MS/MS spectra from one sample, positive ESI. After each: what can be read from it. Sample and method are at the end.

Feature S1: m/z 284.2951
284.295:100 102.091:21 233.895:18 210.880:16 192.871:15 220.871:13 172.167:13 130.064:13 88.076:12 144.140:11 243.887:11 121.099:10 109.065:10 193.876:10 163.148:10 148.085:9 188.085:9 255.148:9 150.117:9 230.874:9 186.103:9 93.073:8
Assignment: Fragment formulas: 102.091 C5H12NO+, 88.076 C4H10NO+. Ion formula probably C18H38NO+. Observed at 8.9 min.

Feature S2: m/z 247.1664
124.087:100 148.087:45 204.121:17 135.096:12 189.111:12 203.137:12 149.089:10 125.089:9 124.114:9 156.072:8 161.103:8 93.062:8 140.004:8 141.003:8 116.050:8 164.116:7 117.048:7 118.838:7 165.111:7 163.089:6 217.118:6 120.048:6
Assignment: Ion formula probably C12H19N6+. A better scan would help confirm this. Observed at 8.1 min.

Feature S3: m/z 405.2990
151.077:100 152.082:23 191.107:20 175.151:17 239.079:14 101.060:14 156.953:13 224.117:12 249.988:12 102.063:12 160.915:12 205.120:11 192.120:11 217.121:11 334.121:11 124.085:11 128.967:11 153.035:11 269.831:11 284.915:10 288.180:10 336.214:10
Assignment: Ion formula probably C25H41O4+. Some main peaks are unassigned, so the spectrum may be mixed. Observed at 7.9 min.

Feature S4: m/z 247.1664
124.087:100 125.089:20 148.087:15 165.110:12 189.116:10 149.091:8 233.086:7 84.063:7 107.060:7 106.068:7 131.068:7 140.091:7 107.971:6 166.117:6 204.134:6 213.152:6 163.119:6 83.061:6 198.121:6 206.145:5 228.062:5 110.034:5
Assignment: Main product ions: 165.110 C7H17O4+, 149.091 C5H13N2O3+. Ion formula probably C11H23N2O4+. Observed at 9.1 min.

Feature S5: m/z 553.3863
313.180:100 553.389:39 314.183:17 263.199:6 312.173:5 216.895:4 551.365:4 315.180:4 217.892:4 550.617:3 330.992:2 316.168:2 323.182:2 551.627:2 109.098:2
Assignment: Ion formula probably C30H58NaO5S+. A better scan would help confirm this. Observed at 10.5 min.
Structure candidates for C30H58O5S [M+Na]+, most likely first: Didodecyl 3,3'-sulphinylbispropionate, CCCCCCCCCCCCOC(=O)CC[S+]([O-])CCC(=O)OCCCCCCCCCCCC, p=24%; other, p=76%

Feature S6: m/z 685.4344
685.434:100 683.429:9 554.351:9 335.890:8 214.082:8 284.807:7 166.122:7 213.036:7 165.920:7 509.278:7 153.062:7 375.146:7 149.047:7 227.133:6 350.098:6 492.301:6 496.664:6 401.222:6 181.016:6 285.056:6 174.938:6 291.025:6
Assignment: The ion is C42H63NaO4P+. Another ion of the same compound would help confirm this. Observed at 9.7 min.

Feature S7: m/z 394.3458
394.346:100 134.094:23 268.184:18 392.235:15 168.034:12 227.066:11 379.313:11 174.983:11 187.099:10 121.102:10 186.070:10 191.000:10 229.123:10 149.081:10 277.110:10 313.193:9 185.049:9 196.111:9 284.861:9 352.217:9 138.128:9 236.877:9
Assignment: The ion is C28H44N+. A better scan would help confirm this. Observed at 10.4 min.

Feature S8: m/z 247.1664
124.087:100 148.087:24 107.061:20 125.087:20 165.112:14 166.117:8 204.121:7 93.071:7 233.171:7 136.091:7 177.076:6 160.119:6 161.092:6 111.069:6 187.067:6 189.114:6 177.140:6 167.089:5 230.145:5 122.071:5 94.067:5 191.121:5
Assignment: The ion is C12H19N6+. A better scan would help confirm this. Observed at 9.7 min.

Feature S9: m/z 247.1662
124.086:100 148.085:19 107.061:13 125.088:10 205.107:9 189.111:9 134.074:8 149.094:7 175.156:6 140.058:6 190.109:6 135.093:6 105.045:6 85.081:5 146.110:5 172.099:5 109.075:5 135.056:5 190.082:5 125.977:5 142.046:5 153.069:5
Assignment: The ion is C12H19N6+. A better scan would help confirm this. Observed at 10.2 min.

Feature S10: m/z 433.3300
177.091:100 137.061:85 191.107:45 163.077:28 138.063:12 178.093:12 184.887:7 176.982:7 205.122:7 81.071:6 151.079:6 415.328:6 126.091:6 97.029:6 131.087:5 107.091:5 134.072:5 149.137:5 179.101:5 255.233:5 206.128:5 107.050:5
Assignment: Peaks explained: 255.233 C16H31O2+, 205.122 C13H17O2+, 191.107 C12H15O2+, 177.091 C11H13O2+, 137.061 C8H9O2+, 97.029 C5H5O2+. Likely formula C27H44O4 ([M+H]+, ion C27H45O4+). Observed at 8.5 min.
Structure candidates for C27H44O4 [M+H]+, most likely first: Cc1cc(O)cc2c1OC(C)(CCCC(C)CCCC(C)CCCC(C)C(=O)O)CC2, p=40%; other, p=60%

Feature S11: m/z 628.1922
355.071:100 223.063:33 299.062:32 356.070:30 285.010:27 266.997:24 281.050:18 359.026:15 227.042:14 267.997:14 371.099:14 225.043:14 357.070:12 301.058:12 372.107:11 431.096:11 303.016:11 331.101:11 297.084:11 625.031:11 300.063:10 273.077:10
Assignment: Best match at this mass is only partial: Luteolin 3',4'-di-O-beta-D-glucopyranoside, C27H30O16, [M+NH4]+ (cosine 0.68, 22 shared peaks). Observed at 9.4 min.

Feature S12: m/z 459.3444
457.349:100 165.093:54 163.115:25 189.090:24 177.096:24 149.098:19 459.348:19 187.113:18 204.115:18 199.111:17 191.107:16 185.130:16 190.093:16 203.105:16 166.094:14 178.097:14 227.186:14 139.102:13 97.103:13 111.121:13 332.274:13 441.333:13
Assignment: Ion formula probably C29H47O4+. A better scan would help confirm this. Some main peaks are unassigned, so the spectrum may be mixed. Observed at 8.4 min.

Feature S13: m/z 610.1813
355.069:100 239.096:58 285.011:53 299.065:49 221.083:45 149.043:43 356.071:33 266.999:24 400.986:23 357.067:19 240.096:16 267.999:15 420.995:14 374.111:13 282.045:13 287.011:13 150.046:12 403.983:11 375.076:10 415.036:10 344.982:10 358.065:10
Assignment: Ion formula probably C27H32NO15+. A better scan would help confirm this. Observed at 10.8 min.

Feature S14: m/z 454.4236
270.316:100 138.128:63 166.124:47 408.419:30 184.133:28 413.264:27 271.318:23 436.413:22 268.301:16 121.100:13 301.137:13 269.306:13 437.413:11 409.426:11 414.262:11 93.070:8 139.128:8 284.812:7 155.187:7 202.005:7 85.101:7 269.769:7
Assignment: Peaks explained: 408.419 C27H54NO+, 270.316 C18H40N+, 138.128 C9H16N+. [M+H]+ of C28H55NO3; a weak lead is 10-(octadecylamino)-10-oxodecanoic acid, CCCCCCCCCCCCCCCCCCNC(=O)CCCCCCCCC(=O)O or something close to it. Likely class: Fatty Acyls. Observed at 9.6 min.
Structure candidates for C28H55NO3 [M+H]+, most likely first: 10-(octadecylamino)-10-oxodecanoic acid, CCCCCCCCCCCCCCCCCCNC(=O)CCCCCCCCC(=O)O, p=65%; other, p=35%

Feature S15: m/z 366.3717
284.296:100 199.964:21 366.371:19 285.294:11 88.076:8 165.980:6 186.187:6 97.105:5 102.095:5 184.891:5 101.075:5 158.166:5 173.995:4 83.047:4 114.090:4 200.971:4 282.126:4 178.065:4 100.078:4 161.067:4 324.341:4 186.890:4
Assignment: Fragments: 284.296 C18H38NO+, 88.076 C4H10NO+. Likely formula C24H47NO ([M+H]+, ion C24H48NO+). Observed at 10.1 min.

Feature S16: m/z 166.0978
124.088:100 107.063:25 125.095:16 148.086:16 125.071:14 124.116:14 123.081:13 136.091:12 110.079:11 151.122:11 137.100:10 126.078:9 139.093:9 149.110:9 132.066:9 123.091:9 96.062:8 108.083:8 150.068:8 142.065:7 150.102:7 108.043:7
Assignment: Ion formula probably C8H12N3O+. Observed at 9.0 min.

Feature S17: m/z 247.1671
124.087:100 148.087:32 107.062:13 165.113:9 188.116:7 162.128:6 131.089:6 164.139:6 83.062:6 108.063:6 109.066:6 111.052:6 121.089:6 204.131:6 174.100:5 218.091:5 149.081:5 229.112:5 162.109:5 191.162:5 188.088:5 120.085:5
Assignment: The ion is C16H23O2+. A better scan would help confirm this. Observed at 10.9 min.

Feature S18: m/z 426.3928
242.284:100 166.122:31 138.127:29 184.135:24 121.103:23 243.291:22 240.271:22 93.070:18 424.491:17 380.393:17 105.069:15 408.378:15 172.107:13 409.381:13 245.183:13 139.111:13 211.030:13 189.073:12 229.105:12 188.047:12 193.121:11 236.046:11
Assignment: Peaks explained: 242.284 C16H36N+, 166.122 C10H16NO+, 139.111 C9H15O+, 138.127 C9H16N+, 105.069 C8H9+, 93.070 C7H9+. Ion formula probably C26H52NO3+. Observed at 9.0 min.

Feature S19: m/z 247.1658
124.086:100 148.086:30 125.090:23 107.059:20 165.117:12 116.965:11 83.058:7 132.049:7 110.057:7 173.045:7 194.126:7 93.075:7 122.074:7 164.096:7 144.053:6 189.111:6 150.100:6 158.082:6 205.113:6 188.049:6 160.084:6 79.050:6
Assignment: Ion formula probably C11H23N2O4+. Some main peaks are unassigned, so the spectrum may be mixed. Observed at 8.6 min.

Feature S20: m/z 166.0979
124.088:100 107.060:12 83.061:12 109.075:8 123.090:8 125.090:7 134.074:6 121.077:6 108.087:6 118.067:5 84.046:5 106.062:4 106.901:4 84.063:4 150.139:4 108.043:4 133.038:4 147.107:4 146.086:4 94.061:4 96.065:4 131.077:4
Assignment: Assigned ions: 124.088 C6H10N3+, 107.060 C6H7N2+, 83.061 C4H7N2+. Likely formula C8H11N3O ([M+H]+, ion C8H12N3O+). Observed at 10.6 min.
Structure candidates for C8H11N3O [M+H]+, most likely first: CC(=O)Nc1nc(N)ccc1C (in silico), p=6%; CC(=O)Nc1ccc(C)c(N)n1 (in silico), p=5%; CC(=O)Nc1cc(C)cc(N)n1 (in silico), p=3%; other, p=86%

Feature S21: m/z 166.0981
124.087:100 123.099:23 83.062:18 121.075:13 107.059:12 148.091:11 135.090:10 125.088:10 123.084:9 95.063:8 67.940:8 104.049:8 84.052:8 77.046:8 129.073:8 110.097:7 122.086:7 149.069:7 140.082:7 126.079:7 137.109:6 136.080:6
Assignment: Ion formula probably C8H12N3O+. Observed at 10.1 min.

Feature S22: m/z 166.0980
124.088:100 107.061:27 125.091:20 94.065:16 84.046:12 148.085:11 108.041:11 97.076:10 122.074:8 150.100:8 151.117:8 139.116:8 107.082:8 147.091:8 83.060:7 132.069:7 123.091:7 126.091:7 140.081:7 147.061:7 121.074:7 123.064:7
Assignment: Main product ions: 124.088 C6H10N3+, 107.061 C6H7N2+, 94.065 C6H8N+, 84.046 C4H6NO+. Ion formula probably C8H12N3O+. Observed at 9.6 min.
Structure candidates for C8H11N3O [M+H]+, most likely first: CC(=O)Nc1nc(N)ccc1C (in silico), p=4%; CC(=O)NC1CC1c1cnc[nH]1 (in silico), p=3%; CC(=O)Nc1ccc(C)c(N)n1 (in silico), p=3%; other, p=90%

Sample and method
Organisms in the study include: Homo sapiens, Rattus norvegicus
Mass spectrometer: maXis
Preparation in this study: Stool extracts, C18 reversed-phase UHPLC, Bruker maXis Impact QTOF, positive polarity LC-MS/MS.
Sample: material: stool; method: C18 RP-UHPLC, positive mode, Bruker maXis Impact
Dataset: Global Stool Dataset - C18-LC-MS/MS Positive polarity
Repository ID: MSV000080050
